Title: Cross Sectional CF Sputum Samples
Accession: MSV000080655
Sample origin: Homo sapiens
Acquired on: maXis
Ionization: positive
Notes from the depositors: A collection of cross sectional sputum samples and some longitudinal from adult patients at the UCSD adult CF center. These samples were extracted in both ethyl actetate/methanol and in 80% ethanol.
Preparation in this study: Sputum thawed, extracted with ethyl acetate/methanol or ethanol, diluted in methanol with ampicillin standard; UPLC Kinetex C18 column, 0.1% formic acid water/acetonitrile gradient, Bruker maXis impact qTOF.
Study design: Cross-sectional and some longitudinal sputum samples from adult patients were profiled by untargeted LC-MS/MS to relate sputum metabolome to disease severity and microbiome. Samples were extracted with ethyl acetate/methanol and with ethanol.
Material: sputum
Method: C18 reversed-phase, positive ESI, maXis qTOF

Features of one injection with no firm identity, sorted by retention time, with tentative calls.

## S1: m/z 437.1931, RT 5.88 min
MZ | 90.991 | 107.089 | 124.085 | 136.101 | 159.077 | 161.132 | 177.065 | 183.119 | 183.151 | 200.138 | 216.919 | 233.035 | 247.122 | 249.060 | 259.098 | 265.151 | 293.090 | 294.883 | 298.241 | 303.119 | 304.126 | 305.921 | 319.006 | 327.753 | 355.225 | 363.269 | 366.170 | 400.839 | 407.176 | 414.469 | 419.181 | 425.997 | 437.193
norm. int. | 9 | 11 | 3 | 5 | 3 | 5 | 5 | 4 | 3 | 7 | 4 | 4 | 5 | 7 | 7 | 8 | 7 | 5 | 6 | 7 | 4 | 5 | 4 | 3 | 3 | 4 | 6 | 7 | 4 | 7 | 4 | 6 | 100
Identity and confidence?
Tentative composition C24H30NaO6+. A better scan would help confirm this.

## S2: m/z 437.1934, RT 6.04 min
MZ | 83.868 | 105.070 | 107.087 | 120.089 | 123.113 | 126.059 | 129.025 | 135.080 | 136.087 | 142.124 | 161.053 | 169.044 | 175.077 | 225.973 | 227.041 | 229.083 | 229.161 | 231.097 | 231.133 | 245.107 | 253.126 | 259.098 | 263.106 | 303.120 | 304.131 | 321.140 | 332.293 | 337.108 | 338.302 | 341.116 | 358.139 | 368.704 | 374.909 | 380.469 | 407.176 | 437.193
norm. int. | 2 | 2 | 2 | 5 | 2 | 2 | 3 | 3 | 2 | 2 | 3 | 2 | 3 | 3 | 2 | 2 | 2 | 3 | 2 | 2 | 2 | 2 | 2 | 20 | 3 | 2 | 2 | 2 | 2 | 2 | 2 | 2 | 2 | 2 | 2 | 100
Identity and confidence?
Tentative composition C24H30NaO6+.

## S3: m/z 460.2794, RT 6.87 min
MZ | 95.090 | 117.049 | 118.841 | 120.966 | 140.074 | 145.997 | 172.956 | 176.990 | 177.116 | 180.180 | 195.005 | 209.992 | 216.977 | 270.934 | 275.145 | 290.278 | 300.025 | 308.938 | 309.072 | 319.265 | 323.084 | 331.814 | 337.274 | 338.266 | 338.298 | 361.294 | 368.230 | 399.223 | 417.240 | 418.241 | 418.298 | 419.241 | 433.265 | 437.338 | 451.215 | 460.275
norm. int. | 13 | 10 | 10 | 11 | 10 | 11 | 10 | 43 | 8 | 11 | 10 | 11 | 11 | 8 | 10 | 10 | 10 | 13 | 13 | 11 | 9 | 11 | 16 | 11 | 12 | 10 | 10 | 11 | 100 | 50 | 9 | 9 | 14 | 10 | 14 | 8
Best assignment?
The ion is C21H44NNaO6P+. A better scan would help confirm this.

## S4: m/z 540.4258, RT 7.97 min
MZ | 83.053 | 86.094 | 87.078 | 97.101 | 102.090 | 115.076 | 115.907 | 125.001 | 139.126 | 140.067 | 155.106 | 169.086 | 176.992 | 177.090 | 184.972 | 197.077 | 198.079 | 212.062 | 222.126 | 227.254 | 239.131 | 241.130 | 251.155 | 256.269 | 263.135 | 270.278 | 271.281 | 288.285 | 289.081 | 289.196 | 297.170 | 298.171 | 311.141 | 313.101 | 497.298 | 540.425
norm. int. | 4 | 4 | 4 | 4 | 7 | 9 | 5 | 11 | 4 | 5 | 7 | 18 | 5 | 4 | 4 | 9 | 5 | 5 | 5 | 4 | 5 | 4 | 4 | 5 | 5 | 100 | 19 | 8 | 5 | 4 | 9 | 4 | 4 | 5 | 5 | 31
assignment | - | - | - | C7H13+ | - | C6H11O2+ | - | - | - | - | C9H15O2+ | C9H13O3+ | - | C11H13O2+ | - | - | - | - | - | - | - | - | - | - | - | C17H36NO+ | - | - | - | C22H25+ | C16H25O5+ | - | - | - | - | C31H58NO6+ (precursor)
Best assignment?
Tentative composition C31H58NO6+. (p = 0.57)

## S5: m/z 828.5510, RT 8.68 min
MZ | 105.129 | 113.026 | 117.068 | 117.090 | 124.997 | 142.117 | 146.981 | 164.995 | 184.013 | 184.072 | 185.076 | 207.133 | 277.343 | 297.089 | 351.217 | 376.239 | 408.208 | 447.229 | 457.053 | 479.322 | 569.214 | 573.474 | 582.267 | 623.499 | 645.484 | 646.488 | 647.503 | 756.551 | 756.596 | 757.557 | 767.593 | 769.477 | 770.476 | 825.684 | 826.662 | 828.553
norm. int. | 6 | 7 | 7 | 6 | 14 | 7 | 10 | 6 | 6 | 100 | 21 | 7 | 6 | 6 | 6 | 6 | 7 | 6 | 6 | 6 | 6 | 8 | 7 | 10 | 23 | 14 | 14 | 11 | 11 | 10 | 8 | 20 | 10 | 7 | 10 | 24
assignment | - | - | - | - | - | - | - | C4H6O5P+ | - | C5H15NO4P+ | - | - | - | C14H18O5P+ | C20H31O5+ | - | - | - | - | - | - | - | - | - | - | - | - | - | - | - | - | C45H70O8P+ loss of C3H9N | C44H69NO8P+ loss of C4H10 | - | - | C48H79NO8P+ (precursor)
Annotation?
Likely formula C48H78NO8P ([M+H]+, ion C48H79NO8P+). Class: Glycerophospholipids. (p = 0.74)

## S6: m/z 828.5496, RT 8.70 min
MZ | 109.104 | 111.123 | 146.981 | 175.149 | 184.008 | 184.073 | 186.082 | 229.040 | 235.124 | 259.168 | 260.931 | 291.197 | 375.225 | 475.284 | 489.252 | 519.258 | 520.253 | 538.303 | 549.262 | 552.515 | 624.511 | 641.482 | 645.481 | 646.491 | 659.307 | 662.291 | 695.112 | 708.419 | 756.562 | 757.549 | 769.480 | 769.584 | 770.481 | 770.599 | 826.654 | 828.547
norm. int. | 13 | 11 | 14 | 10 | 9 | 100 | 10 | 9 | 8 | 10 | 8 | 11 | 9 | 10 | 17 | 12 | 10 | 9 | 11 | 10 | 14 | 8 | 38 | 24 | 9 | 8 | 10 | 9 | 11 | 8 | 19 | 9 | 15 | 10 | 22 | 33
assignment | - | - | - | C13H19+ | - | C5H15NO4P+ | - | - | - | C17H23O2+ | - | - | - | - | - | - | - | - | C29H42O8P+ | C38H66NO+ | - | - | - | - | - | - | - | - | - | - | C45H70O8P+ loss of C3H9N | - | C44H69NO8P+ loss of C4H10 | - | - | C48H79NO8P+ (precursor)
What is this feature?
Tentatively the lipid PC 40:9 (C48H78NO8P, [M+H]+). A better scan would help confirm this. (p = 0.69)

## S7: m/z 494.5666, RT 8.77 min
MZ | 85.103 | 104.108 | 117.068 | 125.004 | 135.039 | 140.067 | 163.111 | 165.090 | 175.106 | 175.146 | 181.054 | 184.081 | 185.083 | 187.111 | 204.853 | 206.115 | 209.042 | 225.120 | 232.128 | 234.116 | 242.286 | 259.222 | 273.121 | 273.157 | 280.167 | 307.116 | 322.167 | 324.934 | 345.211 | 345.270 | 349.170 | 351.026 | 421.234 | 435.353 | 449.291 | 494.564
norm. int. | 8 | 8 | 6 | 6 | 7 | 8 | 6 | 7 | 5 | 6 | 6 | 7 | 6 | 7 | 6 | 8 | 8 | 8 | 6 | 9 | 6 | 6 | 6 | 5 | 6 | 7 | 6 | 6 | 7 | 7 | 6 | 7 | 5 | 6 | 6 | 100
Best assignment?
Tentative composition C34H72N+. A better scan would help confirm this.

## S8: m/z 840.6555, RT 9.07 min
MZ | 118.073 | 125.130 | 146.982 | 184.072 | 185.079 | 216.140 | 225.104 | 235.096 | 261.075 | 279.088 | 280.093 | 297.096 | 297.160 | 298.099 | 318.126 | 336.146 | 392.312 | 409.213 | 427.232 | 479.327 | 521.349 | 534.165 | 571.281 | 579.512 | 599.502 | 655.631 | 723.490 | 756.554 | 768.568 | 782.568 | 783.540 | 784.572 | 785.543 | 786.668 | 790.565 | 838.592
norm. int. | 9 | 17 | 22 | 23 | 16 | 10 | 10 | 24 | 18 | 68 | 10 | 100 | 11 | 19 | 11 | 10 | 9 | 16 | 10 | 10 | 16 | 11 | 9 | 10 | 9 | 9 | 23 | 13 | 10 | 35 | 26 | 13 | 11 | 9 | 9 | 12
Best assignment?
Tentative composition C47H91N3O7P+. This ion alone may not settle the call.

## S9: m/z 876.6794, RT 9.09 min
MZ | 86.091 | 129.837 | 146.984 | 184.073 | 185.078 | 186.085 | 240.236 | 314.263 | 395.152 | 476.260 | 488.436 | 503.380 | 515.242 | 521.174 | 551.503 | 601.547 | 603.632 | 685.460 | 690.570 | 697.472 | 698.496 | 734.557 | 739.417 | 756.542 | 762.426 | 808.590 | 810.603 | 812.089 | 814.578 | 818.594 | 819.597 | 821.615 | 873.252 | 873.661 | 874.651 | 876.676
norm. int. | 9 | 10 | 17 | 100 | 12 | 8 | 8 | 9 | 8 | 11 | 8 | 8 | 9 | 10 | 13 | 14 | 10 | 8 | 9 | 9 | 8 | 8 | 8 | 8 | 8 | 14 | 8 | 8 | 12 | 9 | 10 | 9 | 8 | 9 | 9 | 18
assignment | - | - | C4H4O4P+ | C5H15NO4P+ | - | - | - | - | - | - | - | - | - | - | C35H67O4+ | - | - | - | - | - | - | - | - | - | - | - | - | - | - | - | - | - | - | - | - | C52H95NO7P+ (precursor)
What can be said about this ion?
Tentatively the lipid PC O-44:6 (C52H94NO7P, [M+H]+). A better scan would help confirm this. (p = 0.67)

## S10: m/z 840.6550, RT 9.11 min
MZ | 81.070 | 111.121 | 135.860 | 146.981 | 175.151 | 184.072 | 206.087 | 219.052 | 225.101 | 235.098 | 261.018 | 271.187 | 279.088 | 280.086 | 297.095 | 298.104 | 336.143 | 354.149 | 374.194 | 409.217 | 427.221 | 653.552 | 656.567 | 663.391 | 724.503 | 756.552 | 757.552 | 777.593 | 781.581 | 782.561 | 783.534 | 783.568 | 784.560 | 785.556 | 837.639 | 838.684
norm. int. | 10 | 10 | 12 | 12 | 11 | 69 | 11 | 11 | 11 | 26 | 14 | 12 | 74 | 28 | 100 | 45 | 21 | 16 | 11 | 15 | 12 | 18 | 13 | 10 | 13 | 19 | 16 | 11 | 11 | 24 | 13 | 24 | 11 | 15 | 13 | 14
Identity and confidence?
Tentative composition C47H91N3O7P+. This ion alone may not settle the call.

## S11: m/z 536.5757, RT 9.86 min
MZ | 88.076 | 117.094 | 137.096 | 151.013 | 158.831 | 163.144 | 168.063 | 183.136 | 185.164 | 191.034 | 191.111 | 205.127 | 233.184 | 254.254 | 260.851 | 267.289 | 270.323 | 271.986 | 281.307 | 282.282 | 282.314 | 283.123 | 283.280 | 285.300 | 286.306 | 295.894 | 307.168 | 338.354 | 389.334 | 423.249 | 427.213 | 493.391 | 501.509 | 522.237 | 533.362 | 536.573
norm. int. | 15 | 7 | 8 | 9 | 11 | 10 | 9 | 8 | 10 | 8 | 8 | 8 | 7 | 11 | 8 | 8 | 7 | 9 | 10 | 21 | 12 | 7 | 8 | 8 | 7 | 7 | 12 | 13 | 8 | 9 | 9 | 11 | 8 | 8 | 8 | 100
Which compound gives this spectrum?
Tentative composition C36H74NO+.

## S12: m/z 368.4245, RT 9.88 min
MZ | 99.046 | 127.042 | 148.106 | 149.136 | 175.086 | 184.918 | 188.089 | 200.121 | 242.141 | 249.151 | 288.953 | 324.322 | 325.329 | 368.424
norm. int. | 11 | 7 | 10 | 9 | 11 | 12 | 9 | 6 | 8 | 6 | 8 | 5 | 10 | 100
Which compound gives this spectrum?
Tentative composition C25H54N+. A better scan would help confirm this.

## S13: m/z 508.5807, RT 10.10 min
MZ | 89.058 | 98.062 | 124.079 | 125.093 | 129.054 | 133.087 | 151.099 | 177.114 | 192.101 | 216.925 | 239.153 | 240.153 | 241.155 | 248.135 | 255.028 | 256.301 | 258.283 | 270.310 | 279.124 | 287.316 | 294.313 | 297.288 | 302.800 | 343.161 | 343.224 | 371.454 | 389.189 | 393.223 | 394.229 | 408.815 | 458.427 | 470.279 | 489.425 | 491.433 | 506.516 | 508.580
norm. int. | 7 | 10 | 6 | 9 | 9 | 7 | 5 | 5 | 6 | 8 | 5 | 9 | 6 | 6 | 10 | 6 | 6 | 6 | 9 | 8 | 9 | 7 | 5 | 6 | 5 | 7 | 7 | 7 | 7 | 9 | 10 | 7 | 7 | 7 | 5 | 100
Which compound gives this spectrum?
Tentative composition C35H74N+. A better scan would help confirm this.

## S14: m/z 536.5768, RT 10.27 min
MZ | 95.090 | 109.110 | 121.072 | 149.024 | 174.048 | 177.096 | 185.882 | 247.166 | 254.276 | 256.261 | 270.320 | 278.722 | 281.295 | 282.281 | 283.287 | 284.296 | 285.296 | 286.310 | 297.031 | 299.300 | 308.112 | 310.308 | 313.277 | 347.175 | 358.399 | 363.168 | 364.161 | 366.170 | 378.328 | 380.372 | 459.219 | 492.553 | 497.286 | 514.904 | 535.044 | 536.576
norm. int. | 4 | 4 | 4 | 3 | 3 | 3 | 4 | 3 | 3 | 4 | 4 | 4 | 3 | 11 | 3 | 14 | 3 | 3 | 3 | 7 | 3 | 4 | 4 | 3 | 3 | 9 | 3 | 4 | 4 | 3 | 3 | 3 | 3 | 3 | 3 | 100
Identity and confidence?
Tentative composition C36H74NO+.

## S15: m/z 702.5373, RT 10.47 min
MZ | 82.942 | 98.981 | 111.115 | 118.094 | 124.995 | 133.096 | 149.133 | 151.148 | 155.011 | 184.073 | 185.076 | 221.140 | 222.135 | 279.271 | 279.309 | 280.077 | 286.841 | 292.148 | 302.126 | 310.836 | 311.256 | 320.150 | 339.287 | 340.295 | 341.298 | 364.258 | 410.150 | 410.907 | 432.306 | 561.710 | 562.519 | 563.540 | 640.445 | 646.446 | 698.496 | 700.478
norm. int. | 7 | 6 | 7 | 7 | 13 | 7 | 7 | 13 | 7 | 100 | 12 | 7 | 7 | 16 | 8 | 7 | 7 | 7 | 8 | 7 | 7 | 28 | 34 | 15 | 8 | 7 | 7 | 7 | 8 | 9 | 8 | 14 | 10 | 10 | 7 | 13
assignment | - | - | - | - | - | - | C11H17+ | C11H19+ | C3H8O5P+ | C5H15NO4P+ | - | - | - | - | - | - | - | - | - | - | C19H35O3+ | - | C21H39O3+ | - | - | C18H39NO4P+ | - | - | - | - | C36H68NO3+ loss of C3H9O4P | C37H71O3+ loss of C2H6NO4P | - | - | - | -
What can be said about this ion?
Tentative composition C39H77NO7P+. A better scan would help confirm this. (p = 0.72)
